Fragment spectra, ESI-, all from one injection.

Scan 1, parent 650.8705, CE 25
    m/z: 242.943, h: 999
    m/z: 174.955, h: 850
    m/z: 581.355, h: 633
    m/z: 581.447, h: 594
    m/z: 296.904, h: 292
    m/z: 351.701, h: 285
Likely inorganic or metal-containing ion. (p = 0.65). Elutes at 21.3 min.

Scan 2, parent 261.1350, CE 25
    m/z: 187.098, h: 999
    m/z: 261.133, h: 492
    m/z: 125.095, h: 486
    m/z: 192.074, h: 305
Best ion formula, uncertain: C12H21O6-. This scan alone may not settle the call. (p = 0.88). Elutes at 21.4 min.
Peak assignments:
261.133 C12H21O6- (precursor)
187.098 C9H15O4-

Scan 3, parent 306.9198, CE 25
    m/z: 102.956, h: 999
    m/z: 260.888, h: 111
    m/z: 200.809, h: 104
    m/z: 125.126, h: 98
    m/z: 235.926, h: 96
Likely inorganic or metal-containing ion. (p = 0.65). Elutes at 21.4 min.

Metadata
Source: Homo sapiens
MS platform: Thermo Q Exactive Orbitrap
Sample: blank or medium control
Sample: method: negative ion mode; strain: RCC4; material: renal cancer cells; extract: methanol-chloroform lipid extraction; medium: DMEM with 10% fetal bovine serum; genotype: control shRNA (shNC)
Data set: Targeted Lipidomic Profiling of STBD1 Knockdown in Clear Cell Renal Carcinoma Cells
